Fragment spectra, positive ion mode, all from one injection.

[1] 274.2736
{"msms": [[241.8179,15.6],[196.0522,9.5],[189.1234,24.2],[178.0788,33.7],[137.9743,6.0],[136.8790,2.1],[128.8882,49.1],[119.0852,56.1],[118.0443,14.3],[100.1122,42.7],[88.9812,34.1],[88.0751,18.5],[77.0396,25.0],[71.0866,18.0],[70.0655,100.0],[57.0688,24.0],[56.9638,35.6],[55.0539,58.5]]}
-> Peaks explained: 100.1122 C6H14N+, 70.0655 C4H8N+, 57.0688 C4H9+, 55.0539 C4H7+. Ion C16H36NO2+, likely [M+H]+ of C16H35NO2; structure open. Retention time: 14.7 min.

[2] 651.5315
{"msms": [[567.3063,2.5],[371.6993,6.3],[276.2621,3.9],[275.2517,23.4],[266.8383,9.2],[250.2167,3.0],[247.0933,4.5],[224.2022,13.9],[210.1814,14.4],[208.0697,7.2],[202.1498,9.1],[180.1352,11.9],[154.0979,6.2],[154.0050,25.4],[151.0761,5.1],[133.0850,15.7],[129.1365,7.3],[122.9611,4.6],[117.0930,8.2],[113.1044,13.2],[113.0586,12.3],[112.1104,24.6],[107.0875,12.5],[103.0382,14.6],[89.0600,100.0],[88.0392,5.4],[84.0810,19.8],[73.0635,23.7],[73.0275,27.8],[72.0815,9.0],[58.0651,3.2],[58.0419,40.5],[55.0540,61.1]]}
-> Low-mass fragments fit 103.0382 C4H7O3+, 89.0600 C4H9O2+, 84.0810 C5H10N+, 73.0275 C3H5O2+, 55.0540 C4H7+. Retention time: 14.7 min.

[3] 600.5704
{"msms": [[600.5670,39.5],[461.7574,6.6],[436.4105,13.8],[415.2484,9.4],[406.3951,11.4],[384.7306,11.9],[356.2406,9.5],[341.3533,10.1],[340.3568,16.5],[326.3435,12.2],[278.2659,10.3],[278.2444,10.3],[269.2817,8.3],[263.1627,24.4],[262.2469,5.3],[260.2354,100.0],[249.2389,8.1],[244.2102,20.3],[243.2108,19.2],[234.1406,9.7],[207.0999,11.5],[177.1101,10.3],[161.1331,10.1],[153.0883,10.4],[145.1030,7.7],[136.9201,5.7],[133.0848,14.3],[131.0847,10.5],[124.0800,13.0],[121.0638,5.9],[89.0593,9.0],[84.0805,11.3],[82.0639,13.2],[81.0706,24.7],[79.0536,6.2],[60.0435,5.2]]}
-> Ion formula probably C40H74NO2+. Another ion of the same compound would help confirm this. Retention time: 14.7 min.

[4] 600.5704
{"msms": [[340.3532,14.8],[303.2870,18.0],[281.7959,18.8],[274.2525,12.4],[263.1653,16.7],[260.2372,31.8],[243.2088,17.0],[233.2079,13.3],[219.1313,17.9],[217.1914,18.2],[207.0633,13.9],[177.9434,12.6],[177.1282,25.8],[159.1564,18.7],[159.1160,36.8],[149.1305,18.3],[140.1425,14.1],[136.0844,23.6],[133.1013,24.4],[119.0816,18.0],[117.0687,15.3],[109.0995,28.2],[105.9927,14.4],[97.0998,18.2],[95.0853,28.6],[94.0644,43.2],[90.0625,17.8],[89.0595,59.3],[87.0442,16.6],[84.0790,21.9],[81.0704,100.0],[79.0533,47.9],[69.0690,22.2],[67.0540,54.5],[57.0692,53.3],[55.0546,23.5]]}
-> Ion formula probably C40H74NO2+. Another ion of the same compound would help confirm this. Retention time: 14.7 min.

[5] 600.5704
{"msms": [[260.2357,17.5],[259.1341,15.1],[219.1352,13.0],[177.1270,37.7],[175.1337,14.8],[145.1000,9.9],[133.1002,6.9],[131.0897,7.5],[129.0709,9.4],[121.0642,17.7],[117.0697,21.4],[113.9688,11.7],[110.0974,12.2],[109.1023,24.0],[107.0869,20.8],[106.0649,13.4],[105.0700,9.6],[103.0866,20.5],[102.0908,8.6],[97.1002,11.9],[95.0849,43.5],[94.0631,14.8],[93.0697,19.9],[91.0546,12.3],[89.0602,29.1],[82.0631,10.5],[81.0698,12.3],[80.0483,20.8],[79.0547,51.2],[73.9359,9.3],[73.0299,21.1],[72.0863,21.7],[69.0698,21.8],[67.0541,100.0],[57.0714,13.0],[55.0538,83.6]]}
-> Ion formula probably C40H74NO2+. Another ion of the same compound would help confirm this. Retention time: 14.7 min.

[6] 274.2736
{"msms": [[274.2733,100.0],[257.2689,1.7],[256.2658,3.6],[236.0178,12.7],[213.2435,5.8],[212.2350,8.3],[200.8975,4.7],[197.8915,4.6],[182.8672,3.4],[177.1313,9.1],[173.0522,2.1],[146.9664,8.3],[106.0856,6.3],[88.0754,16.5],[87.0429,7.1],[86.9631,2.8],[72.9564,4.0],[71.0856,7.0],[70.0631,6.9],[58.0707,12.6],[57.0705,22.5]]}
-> Fragment formulas: 88.0754 C4H10NO+, 71.0856 C5H11+, 57.0705 C4H9+. Ion C16H36NO2+, likely [M+H]+ of C16H35NO2; structure open. Retention time: 14.7 min.

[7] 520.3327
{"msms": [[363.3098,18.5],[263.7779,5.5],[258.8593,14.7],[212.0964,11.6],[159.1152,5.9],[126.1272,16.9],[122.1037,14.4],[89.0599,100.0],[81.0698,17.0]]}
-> Likely undecaethylene glycol, OCCOCCOCCOCCOCCOCCOCCOCCOCCOCCOCCO (C22H46O12, [M+NH4]+). Retention time: 14.7 min.
Possible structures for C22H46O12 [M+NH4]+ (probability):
undecaethylene glycol, OCCOCCOCCOCCOCCOCCOCCOCCOCCOCCOCCO (0.83)
other (0.17)

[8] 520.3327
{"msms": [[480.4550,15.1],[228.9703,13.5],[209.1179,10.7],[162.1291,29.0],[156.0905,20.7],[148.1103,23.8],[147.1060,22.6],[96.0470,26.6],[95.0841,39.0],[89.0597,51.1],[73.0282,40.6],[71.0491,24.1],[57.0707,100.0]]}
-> Likely undecaethylene glycol, OCCOCCOCCOCCOCCOCCOCCOCCOCCOCCOCCO (C22H46O12, [M+NH4]+). A better scan would help confirm this. Retention time: 14.7 min.
Possible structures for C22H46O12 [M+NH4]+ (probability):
undecaethylene glycol, OCCOCCOCCOCCOCCOCCOCCOCCOCCOCCOCCO (0.79)
other (0.21)

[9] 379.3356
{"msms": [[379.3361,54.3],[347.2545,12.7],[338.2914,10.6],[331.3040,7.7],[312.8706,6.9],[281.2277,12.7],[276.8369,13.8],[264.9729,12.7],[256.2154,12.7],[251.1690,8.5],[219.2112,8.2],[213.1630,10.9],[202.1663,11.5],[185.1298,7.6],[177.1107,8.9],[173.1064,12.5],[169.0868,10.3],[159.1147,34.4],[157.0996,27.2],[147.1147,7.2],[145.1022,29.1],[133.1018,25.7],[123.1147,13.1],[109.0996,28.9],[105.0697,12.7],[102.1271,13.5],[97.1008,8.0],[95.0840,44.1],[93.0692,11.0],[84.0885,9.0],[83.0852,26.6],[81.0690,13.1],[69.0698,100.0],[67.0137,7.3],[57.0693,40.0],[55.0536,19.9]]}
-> Main product ions: 69.0698 C5H9+, 57.0693 C4H9+. Ion formula probably C28H43+. Retention time: 14.8 min.

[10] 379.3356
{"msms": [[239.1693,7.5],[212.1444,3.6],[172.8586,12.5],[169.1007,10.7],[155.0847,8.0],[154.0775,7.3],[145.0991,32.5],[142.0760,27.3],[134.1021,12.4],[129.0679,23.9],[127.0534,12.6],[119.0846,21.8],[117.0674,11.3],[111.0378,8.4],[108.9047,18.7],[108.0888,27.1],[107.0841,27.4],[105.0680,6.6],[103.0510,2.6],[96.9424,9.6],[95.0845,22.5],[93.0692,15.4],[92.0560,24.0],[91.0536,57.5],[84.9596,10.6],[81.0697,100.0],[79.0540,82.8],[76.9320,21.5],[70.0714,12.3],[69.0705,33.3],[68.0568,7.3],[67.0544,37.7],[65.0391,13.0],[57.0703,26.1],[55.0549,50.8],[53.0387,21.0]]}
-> The ion is C28H43+. A better scan would help confirm this. Retention time: 14.8 min.
Possible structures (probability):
Ergosterol, CC(C)C(C)C=CC(C)C1CCC2C3=CC=C4CC(O)CCC4(C)C3CCC21C as [M+H-H2O]+ (0.15)
CC(C)C(C)C=CC(C)C1CCC2C3C=CC4=CC=CCC4(C)C3CCC12C as [M+H]+ (0.11)
ergosta-7,22-diene-3beta,6beta-diol, CC(C)C(C)C=CC(C)C1CCC2C3=CC(O)C4CC(O)CCC4(C)C3CCC21C as [M+H-2H2O]+ (0.09)
Vitamin D2, C=C1CCC(O)CC1=CC=C1CCCC2(C)C1CCC2C(C)C=CC(C)C(C)C as [M+H-H2O]+ (0.04)
other (0.61)

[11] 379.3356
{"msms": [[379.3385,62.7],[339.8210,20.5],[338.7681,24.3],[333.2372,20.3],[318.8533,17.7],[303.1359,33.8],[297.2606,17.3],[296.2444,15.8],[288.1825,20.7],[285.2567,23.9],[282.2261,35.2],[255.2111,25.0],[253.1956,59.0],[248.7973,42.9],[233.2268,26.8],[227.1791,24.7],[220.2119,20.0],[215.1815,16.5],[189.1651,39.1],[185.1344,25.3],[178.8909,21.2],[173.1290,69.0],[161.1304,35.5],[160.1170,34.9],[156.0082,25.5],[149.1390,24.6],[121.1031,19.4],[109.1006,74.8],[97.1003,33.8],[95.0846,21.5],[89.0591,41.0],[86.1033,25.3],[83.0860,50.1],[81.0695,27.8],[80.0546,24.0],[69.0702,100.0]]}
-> Low-mass fragments fit 109.1006 C8H13+, 97.1003 C7H13+, 89.0591 C4H9O2+, 83.0860 C6H11+, 69.0702 C5H9+. Retention time: 14.8 min.

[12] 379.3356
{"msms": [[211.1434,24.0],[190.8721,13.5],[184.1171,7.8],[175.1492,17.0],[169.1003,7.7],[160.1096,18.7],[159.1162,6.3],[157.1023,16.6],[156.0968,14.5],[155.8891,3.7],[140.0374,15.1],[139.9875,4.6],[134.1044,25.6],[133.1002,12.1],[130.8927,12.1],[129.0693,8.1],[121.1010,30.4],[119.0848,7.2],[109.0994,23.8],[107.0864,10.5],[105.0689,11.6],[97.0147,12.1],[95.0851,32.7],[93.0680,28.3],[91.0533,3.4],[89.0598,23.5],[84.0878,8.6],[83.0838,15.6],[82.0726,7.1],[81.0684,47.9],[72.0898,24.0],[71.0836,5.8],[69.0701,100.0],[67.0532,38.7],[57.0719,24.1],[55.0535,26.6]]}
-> Ion formula probably C28H43+. A better scan would help confirm this. Retention time: 14.8 min.

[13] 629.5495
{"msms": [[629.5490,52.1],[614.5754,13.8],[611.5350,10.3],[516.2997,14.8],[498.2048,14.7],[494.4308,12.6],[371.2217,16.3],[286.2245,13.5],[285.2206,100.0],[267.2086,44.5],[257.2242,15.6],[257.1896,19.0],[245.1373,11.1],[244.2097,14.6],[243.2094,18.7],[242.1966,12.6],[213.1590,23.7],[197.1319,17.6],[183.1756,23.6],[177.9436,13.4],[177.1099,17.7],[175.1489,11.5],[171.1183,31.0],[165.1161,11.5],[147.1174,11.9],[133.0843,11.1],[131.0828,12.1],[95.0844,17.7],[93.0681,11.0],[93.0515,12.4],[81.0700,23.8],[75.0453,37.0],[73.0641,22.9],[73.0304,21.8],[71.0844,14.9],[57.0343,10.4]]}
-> Ion formula probably C41H73O4+. Retention time: 14.8 min.

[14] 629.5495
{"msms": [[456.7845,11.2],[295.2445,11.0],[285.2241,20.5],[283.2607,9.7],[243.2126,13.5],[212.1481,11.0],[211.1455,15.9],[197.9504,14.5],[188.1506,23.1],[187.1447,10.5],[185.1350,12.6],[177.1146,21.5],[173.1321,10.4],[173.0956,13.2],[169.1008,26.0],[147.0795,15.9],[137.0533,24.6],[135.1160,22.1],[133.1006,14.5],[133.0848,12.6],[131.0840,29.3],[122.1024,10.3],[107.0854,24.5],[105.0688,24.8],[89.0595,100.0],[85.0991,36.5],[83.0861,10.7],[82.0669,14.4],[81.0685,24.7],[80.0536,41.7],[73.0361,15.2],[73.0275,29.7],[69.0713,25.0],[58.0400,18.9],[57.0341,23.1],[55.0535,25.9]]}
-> Low-mass fragments fit 169.1008 C13H13+, 107.0854 C8H11+, 89.0595 C4H9O2+, 73.0275 C3H5O2+, 55.0535 C4H7+. Retention time: 14.8 min.

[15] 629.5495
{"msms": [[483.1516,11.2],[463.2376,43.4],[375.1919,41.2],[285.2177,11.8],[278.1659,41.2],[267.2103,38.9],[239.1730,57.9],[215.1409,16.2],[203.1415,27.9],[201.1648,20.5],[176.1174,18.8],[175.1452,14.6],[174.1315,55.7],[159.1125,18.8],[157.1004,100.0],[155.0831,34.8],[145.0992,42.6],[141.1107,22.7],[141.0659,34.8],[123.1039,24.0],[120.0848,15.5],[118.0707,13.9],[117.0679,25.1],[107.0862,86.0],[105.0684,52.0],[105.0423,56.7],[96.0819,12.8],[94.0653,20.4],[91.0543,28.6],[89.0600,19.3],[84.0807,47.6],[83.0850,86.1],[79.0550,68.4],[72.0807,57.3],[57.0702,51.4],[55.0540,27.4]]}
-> Low-mass fragments fit 157.1004 C12H13+, 107.0862 C8H11+, 83.0850 C6H11+, 79.0550 C6H7+, 72.0807 C4H10N+. Retention time: 14.8 min.

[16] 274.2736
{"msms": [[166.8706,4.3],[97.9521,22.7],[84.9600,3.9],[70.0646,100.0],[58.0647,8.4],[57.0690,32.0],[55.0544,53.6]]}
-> Likely Lauryldiethanolamine, CCCCCCCCCCCCN(CCO)CCO or a close isomer (C16H35NO2, [M+H]+). Retention time: 14.8 min.
Possible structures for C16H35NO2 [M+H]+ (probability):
Lauryldiethanolamine, CCCCCCCCCCCCN(CCO)CCO (0.78)
other (0.22)

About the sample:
Sample origin: Tunicata
Acquired on: 6545 Q-TOF LC/MS
Preparation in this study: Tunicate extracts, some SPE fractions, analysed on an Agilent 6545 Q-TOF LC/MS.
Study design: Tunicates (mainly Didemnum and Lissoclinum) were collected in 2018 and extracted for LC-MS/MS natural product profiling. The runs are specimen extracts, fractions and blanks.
Method: Agilent 6545 Q-TOF LC/MS
Material: tunicate
Dataset: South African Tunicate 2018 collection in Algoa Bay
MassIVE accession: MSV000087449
